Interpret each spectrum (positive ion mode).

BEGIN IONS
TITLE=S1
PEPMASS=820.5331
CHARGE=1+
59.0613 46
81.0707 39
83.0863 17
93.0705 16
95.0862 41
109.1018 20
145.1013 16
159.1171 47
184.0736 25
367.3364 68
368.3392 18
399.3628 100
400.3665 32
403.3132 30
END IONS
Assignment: By mass alone: 109.1018 C8H13+, 95.0862 C7H11+, 93.0705 C7H9+, 83.0863 C6H11+, 81.0707 C6H9+, 59.0613 C2H7N2+. Retention 938 s.

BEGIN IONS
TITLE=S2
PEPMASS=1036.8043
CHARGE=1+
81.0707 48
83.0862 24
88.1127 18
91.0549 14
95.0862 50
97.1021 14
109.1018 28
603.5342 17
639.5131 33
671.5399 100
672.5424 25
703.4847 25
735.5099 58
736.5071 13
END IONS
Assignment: By mass alone: 109.1018 C8H13+, 97.1021 C7H13+, 95.0862 C7H11+, 91.0549 C7H7+, 88.1127 C5H14N+, 83.0862 C6H11+, 81.0707 C6H9+. Retention 951 s.

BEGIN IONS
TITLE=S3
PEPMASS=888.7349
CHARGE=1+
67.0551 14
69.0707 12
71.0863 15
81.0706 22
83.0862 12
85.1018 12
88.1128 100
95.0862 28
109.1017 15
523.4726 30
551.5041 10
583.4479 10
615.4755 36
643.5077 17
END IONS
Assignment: By mass alone: 109.1017 C8H13+, 95.0862 C7H11+, 88.1128 C5H14N+, 85.1018 C6H13+, 83.0862 C6H11+, 81.0706 C6H9+, 71.0863 C5H11+, 69.0707 C5H9+, 67.0551 C5H7+. Retention 946 s.

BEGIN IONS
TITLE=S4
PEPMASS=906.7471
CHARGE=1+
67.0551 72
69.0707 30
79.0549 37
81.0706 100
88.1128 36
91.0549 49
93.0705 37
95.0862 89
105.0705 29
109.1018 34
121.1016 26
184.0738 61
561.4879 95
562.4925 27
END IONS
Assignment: By mass alone: 121.1016 C9H13+, 109.1018 C8H13+, 105.0705 C8H9+, 95.0862 C7H11+, 93.0705 C7H9+, 91.0549 C7H7+, 88.1128 C5H14N+, 81.0706 C6H9+, 79.0549 C6H7+, 69.0707 C5H9+, 67.0551 C5H7+. Possible markers: 91.0549 (benzyl or tropylium). Retention 945 s.

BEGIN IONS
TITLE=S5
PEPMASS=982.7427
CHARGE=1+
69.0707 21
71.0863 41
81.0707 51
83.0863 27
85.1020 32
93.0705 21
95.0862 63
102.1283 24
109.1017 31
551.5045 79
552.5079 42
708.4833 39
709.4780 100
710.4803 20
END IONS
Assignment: By mass alone: 109.1017 C8H13+, 102.1283 C6H16N+, 95.0862 C7H11+, 93.0705 C7H9+, 85.1020 C6H13+, 83.0863 C6H11+, 81.0707 C6H9+, 71.0863 C5H11+, 69.0707 C5H9+. Retention 941 s.

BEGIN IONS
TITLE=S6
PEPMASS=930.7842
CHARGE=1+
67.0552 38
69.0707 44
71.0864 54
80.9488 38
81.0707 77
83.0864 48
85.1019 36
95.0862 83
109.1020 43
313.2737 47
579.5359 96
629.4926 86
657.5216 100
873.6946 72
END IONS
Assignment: By mass alone: 109.1020 C8H13+, 95.0862 C7H11+, 85.1019 C6H13+, 83.0864 C6H11+, 81.0707 C6H9+, 71.0864 C5H11+, 69.0707 C5H9+, 67.0552 C5H7+. Retention 944 s.

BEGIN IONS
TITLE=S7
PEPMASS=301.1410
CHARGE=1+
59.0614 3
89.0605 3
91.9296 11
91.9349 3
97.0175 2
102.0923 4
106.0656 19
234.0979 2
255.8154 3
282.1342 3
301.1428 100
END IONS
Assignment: By mass alone: 106.0656 C7H8N+, 89.0605 C4H9O2+, 59.0614 C2H7N2+. Possible markers: 89.0605 (polyethylene glycol unit). Retention 940 s.

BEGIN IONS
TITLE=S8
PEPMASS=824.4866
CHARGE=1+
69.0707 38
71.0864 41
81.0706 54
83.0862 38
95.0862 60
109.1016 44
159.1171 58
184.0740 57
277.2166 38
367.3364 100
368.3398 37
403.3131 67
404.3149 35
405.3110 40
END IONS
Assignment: By mass alone: 109.1016 C8H13+, 95.0862 C7H11+, 83.0862 C6H11+, 81.0706 C6H9+, 71.0864 C5H11+, 69.0707 C5H9+. Retention 943 s.

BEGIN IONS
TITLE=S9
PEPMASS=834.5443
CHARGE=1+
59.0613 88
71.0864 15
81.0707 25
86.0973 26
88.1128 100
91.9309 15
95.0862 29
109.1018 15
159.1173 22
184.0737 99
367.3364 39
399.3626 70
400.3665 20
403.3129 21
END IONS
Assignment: By mass alone: 159.1173 C12H15+, 109.1018 C8H13+, 95.0862 C7H11+, 88.1128 C5H14N+, 86.0973 C5H12N+, 81.0707 C6H9+, 71.0864 C5H11+, 59.0613 C2H7N2+. Retention 934 s.

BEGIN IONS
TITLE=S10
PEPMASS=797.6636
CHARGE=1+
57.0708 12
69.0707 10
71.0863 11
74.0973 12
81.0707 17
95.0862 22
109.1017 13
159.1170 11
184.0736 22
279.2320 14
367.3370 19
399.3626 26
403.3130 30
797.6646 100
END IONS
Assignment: By mass alone: 109.1017 C8H13+, 95.0862 C7H11+, 81.0707 C6H9+, 74.0973 C4H12N+, 71.0863 C5H11+, 69.0707 C5H9+, 57.0708 C4H9+. Retention 949 s.

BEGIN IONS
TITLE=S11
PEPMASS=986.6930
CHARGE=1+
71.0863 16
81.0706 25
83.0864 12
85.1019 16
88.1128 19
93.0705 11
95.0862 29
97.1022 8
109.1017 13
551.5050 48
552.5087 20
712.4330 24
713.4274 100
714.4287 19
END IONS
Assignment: By mass alone: 109.1017 C8H13+, 97.1022 C7H13+, 95.0862 C7H11+, 93.0705 C7H9+, 88.1128 C5H14N+, 85.1019 C6H13+, 83.0864 C6H11+, 81.0706 C6H9+, 71.0863 C5H11+. Retention 947 s.

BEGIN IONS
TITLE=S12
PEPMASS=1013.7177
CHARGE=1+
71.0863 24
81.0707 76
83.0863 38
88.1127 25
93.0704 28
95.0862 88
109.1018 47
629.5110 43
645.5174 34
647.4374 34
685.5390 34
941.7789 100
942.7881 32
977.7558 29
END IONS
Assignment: By mass alone: 109.1018 C8H13+, 95.0862 C7H11+, 93.0704 C7H9+, 88.1127 C5H14N+, 83.0863 C6H11+, 81.0707 C6H9+, 71.0863 C5H11+. Retention 936 s.

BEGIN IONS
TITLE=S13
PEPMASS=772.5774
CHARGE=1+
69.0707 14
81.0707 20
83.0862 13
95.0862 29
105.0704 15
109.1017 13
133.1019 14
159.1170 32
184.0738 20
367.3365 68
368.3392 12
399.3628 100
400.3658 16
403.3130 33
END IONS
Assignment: By mass alone: 133.1019 C10H13+, 109.1017 C8H13+, 105.0704 C8H9+, 95.0862 C7H11+, 83.0862 C6H11+, 81.0707 C6H9+, 69.0707 C5H9+. Retention 949 s.

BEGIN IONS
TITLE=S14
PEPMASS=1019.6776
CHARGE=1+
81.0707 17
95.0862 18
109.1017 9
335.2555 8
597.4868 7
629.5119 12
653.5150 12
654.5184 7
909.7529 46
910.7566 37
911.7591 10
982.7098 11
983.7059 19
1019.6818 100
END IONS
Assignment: Precursor loses HCl to 983.7059. By mass alone: 109.1017 C8H13+, 95.0862 C7H11+, 81.0707 C6H9+. Retention 948 s.

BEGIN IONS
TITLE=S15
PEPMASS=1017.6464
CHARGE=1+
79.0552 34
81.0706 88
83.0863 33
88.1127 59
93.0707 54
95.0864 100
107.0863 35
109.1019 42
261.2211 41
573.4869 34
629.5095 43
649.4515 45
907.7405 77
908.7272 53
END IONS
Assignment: By mass alone: 109.1019 C8H13+, 107.0863 C8H11+, 95.0864 C7H11+, 93.0707 C7H9+, 88.1127 C5H14N+, 83.0863 C6H11+, 81.0706 C6H9+, 79.0552 C6H7+. Retention 939 s.

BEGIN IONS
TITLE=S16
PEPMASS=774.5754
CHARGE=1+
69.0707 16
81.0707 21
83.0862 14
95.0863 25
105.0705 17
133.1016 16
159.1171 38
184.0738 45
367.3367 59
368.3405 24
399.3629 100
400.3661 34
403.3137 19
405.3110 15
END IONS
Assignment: By mass alone: 133.1016 C10H13+, 105.0705 C8H9+, 95.0863 C7H11+, 83.0862 C6H11+, 81.0707 C6H9+, 69.0707 C5H9+. Retention 948 s.

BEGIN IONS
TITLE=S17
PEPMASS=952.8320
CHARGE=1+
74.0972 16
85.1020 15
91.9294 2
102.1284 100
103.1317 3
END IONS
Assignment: Best ion formula, uncertain: C61H110NO6+. Retention 936 s.
Fragment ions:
  85.1020: C6H13+

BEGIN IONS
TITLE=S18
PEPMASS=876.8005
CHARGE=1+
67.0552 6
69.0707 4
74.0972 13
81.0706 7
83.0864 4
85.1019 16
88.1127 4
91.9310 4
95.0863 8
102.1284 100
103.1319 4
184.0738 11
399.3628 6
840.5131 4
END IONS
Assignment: Best ion formula, uncertain: C55H106NO6+. Likely class: Glycerolipids. Retention 948 s.
Fragment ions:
  67.0552: C5H7+
  69.0707: C5H9+
  81.0706: C6H9+
  85.1019: C6H13+
  95.0863: C7H11+
  399.3628: C28H47O+

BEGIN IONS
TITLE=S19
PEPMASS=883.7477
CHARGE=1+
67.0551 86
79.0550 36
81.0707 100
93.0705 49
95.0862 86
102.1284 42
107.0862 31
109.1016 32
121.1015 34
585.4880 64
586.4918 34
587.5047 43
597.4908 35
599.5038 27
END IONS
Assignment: Best ion formula, uncertain: C55H99N2O6+. This ion alone may not settle the call. Retention 946 s.
Fragment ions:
  67.0551: C5H7+
  79.0550: C6H7+
  81.0707: C6H9+
  93.0705: C7H9+
  95.0862: C7H11+
  102.1284: C6H16N+
  107.0862: C8H11+
  109.1016: C8H13+
  121.1015: C9H13+

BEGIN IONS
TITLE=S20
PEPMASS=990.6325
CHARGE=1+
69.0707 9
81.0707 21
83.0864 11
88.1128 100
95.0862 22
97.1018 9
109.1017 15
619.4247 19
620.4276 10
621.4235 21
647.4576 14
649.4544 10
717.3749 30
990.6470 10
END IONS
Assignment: By mass alone: 109.1017 C8H13+, 97.1018 C7H13+, 95.0862 C7H11+, 88.1128 C5H14N+, 83.0864 C6H11+, 81.0707 C6H9+, 69.0707 C5H9+. Retention 944 s.

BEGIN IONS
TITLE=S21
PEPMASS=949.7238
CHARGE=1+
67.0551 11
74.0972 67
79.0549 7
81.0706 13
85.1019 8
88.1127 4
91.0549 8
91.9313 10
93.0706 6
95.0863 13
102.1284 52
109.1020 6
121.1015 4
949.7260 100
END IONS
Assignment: Best ion formula, uncertain: C61H98NaO6+. A better scan would help confirm this. Retention 941 s.

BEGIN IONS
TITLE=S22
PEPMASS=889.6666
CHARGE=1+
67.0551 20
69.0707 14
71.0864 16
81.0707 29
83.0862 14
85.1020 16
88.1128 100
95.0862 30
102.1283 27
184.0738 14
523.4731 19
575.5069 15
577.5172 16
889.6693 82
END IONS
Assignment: The ion is C55H94KO6+. This ion alone may not settle the call. Retention 943 s.
Fragment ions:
  67.0551: C5H7+
  69.0707: C5H9+
  71.0864: C5H11+
  81.0707: C6H9+
  83.0862: C6H11+
  85.1020: C6H13+
  95.0862: C7H11+
  523.4731: C33H63O4+
  575.5069: C37H67O4+
  577.5172: C39H70K+
  889.6693: C55H94KO6+ (precursor)

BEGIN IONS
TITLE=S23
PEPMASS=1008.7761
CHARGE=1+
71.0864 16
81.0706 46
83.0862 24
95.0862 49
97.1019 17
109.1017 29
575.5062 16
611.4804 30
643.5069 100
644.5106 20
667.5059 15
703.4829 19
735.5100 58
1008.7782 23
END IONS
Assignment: By mass alone: 109.1017 C8H13+, 97.1019 C7H13+, 95.0862 C7H11+, 83.0862 C6H11+, 81.0706 C6H9+, 71.0864 C5H11+. Retention 936 s.

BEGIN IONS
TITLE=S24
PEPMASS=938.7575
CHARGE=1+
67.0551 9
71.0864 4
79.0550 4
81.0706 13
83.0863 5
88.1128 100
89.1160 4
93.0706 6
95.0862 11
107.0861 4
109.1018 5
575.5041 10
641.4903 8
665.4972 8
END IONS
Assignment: By mass alone: 95.0862 C7H11+, 93.0706 C7H9+, 88.1128 C5H14N+, 81.0706 C6H9+, 67.0551 C5H7+. Retention 934 s.

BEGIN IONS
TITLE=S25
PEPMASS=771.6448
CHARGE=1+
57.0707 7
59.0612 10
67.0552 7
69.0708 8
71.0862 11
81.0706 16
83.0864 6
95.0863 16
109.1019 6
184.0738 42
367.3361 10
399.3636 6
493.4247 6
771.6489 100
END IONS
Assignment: By mass alone: 109.1019 C8H13+, 95.0863 C7H11+, 83.0864 C6H11+, 81.0706 C6H9+, 71.0862 C5H11+, 69.0708 C5H9+, 67.0552 C5H7+, 59.0612 C2H7N2+, 57.0707 C4H9+. Retention 945 s.

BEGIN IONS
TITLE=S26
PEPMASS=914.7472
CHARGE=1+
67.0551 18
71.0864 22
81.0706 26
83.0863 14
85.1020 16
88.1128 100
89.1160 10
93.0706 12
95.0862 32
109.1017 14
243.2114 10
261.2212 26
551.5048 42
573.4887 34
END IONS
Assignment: By mass alone: 109.1017 C8H13+, 95.0862 C7H11+, 93.0706 C7H9+, 88.1128 C5H14N+, 85.1020 C6H13+, 83.0863 C6H11+, 81.0706 C6H9+, 71.0864 C5H11+, 67.0551 C5H7+. Retention 943 s.

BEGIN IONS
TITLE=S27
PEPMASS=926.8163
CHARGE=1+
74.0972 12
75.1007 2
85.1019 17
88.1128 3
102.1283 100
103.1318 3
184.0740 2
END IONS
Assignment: Best ion formula, uncertain: C59H108NO6+. A better scan would help confirm this. Retention 935 s.
Fragment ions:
  85.1019: C6H13+

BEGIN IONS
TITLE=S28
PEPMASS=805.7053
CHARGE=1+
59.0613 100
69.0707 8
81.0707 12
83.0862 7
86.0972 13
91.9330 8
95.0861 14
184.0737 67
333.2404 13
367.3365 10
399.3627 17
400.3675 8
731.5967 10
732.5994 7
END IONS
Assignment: By mass alone: 95.0861 C7H11+, 86.0972 C5H12N+, 83.0862 C6H11+, 81.0707 C6H9+, 69.0707 C5H9+, 59.0613 C2H7N2+. Retention 936 s.

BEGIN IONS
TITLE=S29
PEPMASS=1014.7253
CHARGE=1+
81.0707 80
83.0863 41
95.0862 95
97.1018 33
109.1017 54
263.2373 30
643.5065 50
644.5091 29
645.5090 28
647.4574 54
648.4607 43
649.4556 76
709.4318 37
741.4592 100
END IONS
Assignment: By mass alone: 109.1017 C8H13+, 97.1018 C7H13+, 95.0862 C7H11+, 83.0863 C6H11+, 81.0707 C6H9+. Retention 946 s.

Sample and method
Source: Homo sapiens
Acquired on: Q-Exactive
Preparation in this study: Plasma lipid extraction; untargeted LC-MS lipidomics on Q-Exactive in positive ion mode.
Method: positive mode LC-MS, Q-Exactive
Clinical group: early-stage lung cancer
Material: plasma
Project: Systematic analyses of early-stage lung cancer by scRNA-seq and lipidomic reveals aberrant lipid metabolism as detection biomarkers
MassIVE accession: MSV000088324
